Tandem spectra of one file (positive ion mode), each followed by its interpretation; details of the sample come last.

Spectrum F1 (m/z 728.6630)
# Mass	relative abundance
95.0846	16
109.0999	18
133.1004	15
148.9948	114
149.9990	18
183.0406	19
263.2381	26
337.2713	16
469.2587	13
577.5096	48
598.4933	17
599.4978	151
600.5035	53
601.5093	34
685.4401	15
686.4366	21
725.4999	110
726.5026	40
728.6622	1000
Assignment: Small ions: 133.1004 C10H13+, 109.0999 C8H13+, 95.0846 C7H11+. No formula scored well. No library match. Observed at 658 s.

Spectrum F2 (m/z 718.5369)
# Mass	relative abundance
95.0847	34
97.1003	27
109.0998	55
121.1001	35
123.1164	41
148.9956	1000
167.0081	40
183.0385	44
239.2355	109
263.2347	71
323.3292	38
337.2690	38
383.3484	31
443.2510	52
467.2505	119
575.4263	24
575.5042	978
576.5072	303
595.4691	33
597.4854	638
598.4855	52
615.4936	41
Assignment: Ion formula C39H77NO8P+; adduct and structure open. Observed at 670 s.

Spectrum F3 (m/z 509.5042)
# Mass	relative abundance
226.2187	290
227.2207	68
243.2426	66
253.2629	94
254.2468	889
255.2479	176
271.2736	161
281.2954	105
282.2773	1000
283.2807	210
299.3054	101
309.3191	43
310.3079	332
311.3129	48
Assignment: Tentatively N-[2-(tetradecanoylamino)ethyl]hexadecanamide, CCCCCCCCCCCCCCCC(=O)NCCNC(=O)CCCCCCCCCCCCC or a related isomer (C32H64N2O2, [M+H]+). Likely class: Fatty Acyls. (p = 0.50). Observed at 671 s.
Candidates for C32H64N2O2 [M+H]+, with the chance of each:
  N-[2-(tetradecanoylamino)ethyl]hexadecanamide, CCCCCCCCCCCCCCCC(=O)NCCNC(=O)CCCCCCCCCCCCC, p=0.50
  other, p=0.50
Assigned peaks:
  m/z 243.2426 C14H31N2O+
  m/z 253.2629 C16H33N2+
  m/z 254.2468 C16H32NO+
  m/z 271.2736 C16H35N2O+
  m/z 282.2773 C18H36NO+
  m/z 310.3079 C20H40NO+

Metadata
Source given for the study: food metagenome
Acquired on: maXis
Preparation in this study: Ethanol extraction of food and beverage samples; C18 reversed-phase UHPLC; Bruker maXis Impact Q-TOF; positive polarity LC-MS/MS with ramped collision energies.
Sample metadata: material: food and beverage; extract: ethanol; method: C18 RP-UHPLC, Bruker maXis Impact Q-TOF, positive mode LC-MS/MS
Dataset: Global Foodomics dataset 3500
Repository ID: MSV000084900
